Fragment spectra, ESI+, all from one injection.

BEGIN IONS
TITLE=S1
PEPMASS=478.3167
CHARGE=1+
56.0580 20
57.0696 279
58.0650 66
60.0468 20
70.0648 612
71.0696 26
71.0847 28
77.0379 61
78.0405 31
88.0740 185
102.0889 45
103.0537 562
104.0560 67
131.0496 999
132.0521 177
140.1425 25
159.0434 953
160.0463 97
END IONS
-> By mass alone: 88.0740 C4H10NO+, 70.0648 C4H8N+, 58.0650 C3H8N+, 57.0696 C4H9+. tR 2.2 min.

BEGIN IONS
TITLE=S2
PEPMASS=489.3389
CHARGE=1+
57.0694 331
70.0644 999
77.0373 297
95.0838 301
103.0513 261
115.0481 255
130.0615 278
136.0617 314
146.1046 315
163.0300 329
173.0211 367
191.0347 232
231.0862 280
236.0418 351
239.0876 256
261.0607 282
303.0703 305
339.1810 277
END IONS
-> By mass alone: 70.0644 C4H8N+, 57.0694 C4H9+. tR 2.4 min.

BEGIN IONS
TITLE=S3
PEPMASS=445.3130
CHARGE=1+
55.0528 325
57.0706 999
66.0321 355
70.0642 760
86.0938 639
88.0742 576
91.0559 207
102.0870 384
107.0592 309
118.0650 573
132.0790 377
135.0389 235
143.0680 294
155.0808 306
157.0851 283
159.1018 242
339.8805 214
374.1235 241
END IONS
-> By mass alone: 118.0650 C8H8N+, 88.0742 C4H10NO+, 70.0642 C4H8N+, 57.0706 C4H9+, 55.0528 C4H7+. tR 2.4 min.

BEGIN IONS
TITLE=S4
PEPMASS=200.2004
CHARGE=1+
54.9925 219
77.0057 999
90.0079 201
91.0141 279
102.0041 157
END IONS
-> Ion formula probably C12H26NO+. Some main peaks are unassigned, so the spectrum may be mixed. tR 2.5 min.

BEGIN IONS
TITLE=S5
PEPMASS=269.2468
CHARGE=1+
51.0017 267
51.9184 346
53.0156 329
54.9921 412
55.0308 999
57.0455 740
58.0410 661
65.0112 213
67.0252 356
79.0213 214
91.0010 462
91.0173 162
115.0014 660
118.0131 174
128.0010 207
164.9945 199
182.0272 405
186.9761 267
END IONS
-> Ion formula probably C17H33O2+. A better scan would help confirm this. Some main peaks are unassigned, so the spectrum may be mixed. tR 2.5 min.

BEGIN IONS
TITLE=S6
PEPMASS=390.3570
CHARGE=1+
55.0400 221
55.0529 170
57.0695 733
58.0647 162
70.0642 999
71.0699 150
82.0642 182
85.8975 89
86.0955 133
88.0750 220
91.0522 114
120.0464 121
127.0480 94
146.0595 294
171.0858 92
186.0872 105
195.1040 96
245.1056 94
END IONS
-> Tentative formulas, best first: C22H48NO4+ (69% of fragment height). Under C22H48NO4+: assigned ions: 57.0695 C4H9+, 55.0529 C4H7+. tR 2.3 min.

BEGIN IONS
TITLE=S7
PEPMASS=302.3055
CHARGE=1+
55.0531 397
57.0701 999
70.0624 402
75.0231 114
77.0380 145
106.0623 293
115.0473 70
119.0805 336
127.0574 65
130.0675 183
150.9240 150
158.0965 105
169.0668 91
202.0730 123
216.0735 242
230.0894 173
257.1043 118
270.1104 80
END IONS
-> Composition C18H40NO2+; not identified further. A better scan would help confirm this. Some main peaks are unassigned, so the spectrum may be mixed. tR 2.3 min.

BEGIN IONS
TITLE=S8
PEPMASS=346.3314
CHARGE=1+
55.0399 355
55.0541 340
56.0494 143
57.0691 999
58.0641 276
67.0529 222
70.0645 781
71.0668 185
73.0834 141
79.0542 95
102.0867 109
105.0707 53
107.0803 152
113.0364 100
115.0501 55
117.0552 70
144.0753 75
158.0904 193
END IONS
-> [M+H]+ of C20H43NO3; a weak lead is 2-[2-(2-hydroxyethoxy)ethyl-tetradecylamino]ethanol, CCCCCCCCCCCCCCN(CCO)CCOCCO or something close to it. tR 2.3 min.
Structure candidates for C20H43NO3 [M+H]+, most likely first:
- 2-[2-(2-hydroxyethoxy)ethyl-tetradecylamino]ethanol, CCCCCCCCCCCCCCN(CCO)CCOCCO: 0.44
- 2-[2-hydroxyethyl(2-tetradecoxyethyl)amino]ethanol, CCCCCCCCCCCCCCOCCN(CCO)CCO: 0.25
- other: 0.31
Fragment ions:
- 55.0541 C4H7+
- 56.0494 C3H6N+
- 57.0691 C4H9+
- 58.0641 C3H8N+
- 67.0529 C5H7+
- 70.0645 C4H8N+
- 79.0542 C6H7+
- 105.0707 C8H9+
- 117.0552 C5H9O3+

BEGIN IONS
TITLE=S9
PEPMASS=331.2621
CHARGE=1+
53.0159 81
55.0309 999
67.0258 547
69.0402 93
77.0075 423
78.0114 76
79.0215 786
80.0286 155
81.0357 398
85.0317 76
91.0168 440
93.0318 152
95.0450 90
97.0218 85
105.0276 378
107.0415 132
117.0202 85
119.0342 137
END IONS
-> Composition C22H35O2+; not identified further. A better scan would help confirm this. Some main peaks are unassigned, so the spectrum may be mixed. tR 2.5 min.

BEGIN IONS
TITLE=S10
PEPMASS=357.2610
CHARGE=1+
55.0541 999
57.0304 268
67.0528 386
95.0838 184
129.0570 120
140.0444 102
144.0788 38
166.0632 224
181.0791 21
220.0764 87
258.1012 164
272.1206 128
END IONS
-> Ion C20H37O5+, likely [M+H]+ of C20H36O5; structure open. A better scan would help confirm this. tR 2.4 min.
Fragment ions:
- 55.0541 C4H7+
- 67.0528 C5H7+
- 95.0838 C7H11+

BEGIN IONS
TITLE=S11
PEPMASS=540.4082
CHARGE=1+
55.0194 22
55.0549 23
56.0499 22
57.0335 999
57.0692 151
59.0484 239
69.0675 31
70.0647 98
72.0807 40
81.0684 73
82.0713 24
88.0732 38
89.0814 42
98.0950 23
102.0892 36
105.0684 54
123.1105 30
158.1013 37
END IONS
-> Ion formula probably C27H58NO9+. tR 2.4 min.
Structure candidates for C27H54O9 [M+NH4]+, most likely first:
- C=CCOCC(C)OCC(C)OCC(C)OCC(C)OCC(C)OCC(C)OCC(C)OCC(C)O (in silico): 0.13
- other: 0.87
Fragment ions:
- 57.0335 C3H5O+
- 57.0692 C4H9+
- 59.0484 C3H7O+
- 81.0684 C6H9+
- 105.0684 C8H9+

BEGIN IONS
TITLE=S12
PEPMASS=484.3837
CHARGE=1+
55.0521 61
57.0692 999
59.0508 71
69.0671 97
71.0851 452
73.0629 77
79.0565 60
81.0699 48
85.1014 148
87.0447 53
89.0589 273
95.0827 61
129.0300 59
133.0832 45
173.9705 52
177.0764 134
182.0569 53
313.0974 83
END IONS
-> [M+NH4]+ of C24H50O8; a weak lead is CCCCCCCCCCOCCOCCOCCOCCOCCOCCOCCO or something close to it. tR 2.4 min.
Structure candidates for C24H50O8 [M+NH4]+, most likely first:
- CCCCCCCCCCOCCOCCOCCOCCOCCOCCOCCO: 0.56
- CC(C)CCCCCCCOCCOCCOCCOCCOCCOCCOCCO: 0.03
- other: 0.41
Fragment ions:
- 57.0692 C4H9+
- 71.0851 C5H11+
- 73.0629 C4H9O+
- 81.0699 C6H9+
- 85.1014 C6H13+
- 87.0447 C4H7O2+
- 89.0589 C4H9O2+
- 177.0764 C7H13O5+

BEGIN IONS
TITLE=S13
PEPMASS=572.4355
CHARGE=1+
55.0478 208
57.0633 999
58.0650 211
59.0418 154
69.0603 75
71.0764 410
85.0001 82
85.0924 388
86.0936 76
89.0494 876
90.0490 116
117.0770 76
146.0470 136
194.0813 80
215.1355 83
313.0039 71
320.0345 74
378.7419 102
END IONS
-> Composition C28H62NO10+; not identified further. A better scan would help confirm this. Some main peaks are unassigned, so the spectrum may be mixed. tR 2.4 min.

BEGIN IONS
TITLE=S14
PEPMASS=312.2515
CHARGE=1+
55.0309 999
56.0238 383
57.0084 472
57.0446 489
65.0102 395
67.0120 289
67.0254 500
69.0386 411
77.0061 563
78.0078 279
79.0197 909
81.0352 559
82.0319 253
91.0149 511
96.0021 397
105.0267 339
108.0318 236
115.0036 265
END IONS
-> By mass alone: 57.0446 C2H5N2+. tR 2.5 min.

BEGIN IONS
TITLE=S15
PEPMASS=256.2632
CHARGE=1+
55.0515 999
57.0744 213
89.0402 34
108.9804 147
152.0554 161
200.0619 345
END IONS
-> Composition C16H34NO+; not identified further. A better scan would help confirm this. Some main peaks are unassigned, so the spectrum may be mixed. tR 2.2 min.

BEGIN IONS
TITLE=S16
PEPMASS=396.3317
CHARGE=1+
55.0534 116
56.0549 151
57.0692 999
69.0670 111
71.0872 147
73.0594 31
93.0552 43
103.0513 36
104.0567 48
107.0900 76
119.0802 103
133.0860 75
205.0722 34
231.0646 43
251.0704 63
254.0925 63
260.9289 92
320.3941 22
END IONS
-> Ion C20H46NO6+, likely [M+NH4]+ of C20H42O6; structure open. A better scan would help confirm this. tR 2.4 min.
Fragment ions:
- 55.0534 C4H7+
- 57.0692 C4H9+
- 93.0552 C3H9O3+
- 133.0860 C6H13O3+

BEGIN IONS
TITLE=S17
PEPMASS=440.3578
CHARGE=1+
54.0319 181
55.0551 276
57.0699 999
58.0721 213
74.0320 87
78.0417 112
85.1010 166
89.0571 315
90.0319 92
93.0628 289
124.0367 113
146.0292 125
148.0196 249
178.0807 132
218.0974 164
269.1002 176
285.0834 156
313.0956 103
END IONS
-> Ion formula probably C22H50NO7+. tR 2.4 min.

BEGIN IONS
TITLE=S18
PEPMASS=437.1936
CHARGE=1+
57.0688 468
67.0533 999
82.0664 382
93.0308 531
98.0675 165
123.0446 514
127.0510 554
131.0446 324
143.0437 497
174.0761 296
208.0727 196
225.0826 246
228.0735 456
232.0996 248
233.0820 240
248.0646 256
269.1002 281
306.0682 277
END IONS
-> Ion formula probably C24H30NaO6+. A better scan would help confirm this. tR 2.2 min.
Structure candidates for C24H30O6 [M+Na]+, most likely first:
- Eplerenone, COC(=O)C1CC2=CC(=O)CCC2(C)C23OC2CC2(C)C(CCC24CCC(=O)O4)C13: 0.24
- other: 0.76
Fragment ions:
- 57.0688 C4H9+
- 67.0533 C5H7+
- 93.0308 C4H6NaO+
- 123.0446 C7H7O2+
- 233.0820 C13H13O4+

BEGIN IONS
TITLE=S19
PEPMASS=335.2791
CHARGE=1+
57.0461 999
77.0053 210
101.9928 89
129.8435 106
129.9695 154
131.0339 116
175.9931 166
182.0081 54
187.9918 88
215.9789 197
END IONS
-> Ion formula probably C18H39O5+. A better scan would help confirm this. Some main peaks are unassigned, so the spectrum may be mixed. tR 2.5 min.

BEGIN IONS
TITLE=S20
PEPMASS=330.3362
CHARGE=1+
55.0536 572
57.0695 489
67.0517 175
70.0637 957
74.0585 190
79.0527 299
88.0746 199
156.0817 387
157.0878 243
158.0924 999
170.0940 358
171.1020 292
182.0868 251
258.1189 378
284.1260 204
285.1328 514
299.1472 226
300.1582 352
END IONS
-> Ion formula probably C20H44NO2+. Some main peaks are unassigned, so the spectrum may be mixed. tR 2.5 min.

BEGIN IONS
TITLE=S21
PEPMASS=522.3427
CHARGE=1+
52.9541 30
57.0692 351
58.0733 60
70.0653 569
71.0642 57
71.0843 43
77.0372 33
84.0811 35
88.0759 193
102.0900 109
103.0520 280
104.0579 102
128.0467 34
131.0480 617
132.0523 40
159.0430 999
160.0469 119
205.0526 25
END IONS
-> By mass alone: 88.0759 C4H10NO+, 70.0653 C4H8N+, 57.0692 C4H9+. tR 2.2 min.

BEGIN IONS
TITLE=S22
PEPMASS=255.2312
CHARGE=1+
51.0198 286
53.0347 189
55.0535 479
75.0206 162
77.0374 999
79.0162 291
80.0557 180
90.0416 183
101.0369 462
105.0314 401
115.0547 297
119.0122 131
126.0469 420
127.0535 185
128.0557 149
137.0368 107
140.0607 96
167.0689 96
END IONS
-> Ion formula probably C16H31O2+. tR 2.4 min.

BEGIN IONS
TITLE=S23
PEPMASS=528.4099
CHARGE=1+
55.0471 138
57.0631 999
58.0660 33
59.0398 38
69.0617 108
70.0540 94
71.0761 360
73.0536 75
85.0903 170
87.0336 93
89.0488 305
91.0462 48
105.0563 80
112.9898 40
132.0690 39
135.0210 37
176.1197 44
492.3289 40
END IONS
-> Ion formula probably C26H58NO9+. A better scan would help confirm this. Some main peaks are unassigned, so the spectrum may be mixed. tR 2.4 min.

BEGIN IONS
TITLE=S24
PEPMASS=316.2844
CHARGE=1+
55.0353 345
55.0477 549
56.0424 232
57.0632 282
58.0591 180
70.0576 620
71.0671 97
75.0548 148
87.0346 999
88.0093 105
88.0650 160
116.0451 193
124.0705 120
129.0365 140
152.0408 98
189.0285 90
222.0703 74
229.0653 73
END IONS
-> Composition C18H38NO3+; not identified further. A better scan would help confirm this. Some main peaks are unassigned, so the spectrum may be mixed. tR 2.2 min.

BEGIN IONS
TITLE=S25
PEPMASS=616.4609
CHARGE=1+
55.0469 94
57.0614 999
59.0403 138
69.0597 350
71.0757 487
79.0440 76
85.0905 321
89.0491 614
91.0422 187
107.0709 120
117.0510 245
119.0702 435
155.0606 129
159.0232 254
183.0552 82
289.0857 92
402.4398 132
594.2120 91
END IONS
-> Ion formula probably C30H66NO11+. A better scan would help confirm this. Some main peaks are unassigned, so the spectrum may be mixed. tR 2.4 min.

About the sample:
Species: Antarctic bacteria
MS platform: Agilent QTOF
Study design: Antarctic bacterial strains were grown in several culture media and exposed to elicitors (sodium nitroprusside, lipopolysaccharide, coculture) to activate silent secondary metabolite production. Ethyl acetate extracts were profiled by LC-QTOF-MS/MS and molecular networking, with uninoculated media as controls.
Sample metadata: medium: YES; treatment: sodium nitroprusside (SNP)
Project: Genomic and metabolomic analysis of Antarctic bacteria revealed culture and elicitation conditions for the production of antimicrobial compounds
